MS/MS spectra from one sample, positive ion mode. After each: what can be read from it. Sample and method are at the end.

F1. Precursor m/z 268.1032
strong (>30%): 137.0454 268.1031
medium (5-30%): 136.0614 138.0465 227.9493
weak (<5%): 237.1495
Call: Tentatively Adenosine, Nc1ncnc2c1ncn2C1OC(CO)C(O)C1O (C10H13N5O4, [M+H]+). The call may need more than this one scan. Elutes at 3.1 min.
Peak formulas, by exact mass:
  268.1031 C10H14N5O4+ (precursor)
  137.0454 C5H5N4O+ loss of C5H9NO3
  136.0614 C5H6N5+ loss of C5H8O4
Structure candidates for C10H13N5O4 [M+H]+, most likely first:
  Adenosine, Nc1ncnc2c1ncn2C1OC(CO)C(O)C1O 52%
  something else 48%

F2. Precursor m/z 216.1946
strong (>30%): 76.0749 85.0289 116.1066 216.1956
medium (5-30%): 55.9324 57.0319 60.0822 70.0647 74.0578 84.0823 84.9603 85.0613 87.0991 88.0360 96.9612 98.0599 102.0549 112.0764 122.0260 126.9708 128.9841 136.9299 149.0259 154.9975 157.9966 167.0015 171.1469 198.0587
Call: C12H26NO2+; most likely C12H25NO2 as [M+H]+. No structure assigned. Elutes at 3.5 min.

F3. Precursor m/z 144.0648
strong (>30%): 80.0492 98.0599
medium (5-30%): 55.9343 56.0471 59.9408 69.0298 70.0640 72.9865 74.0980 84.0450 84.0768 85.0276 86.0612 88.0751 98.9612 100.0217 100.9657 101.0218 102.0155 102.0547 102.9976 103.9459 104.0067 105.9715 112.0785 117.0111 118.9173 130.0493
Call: C6H10NO3+; most likely C6H9NO3 as [M+H]+. No structure assigned. Elutes at 3.7 min.
Peak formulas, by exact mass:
  130.0493 C5H8NO3+ loss of CH2
  102.0547 C4H8NO2+ loss of C2H2O
  98.0599 C5H8NO+ loss of CH2O2
  88.0751 C4H10NO+ loss of C2O2
  86.0612 C4H8NO+ loss of C2H2O2
  85.0276 C4H5O2+ loss of C2H5NO
  84.0450 C4H6NO+ loss of C2H4O2
  80.0492 C5H6N+ loss of CH2O2 + H2O
  70.0640 C4H8N+ loss of C2H2O3

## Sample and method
Organism listed for the study: Homo sapiens
Mass spectrometer: 6545 Q-TOF LC/MS
Dataset: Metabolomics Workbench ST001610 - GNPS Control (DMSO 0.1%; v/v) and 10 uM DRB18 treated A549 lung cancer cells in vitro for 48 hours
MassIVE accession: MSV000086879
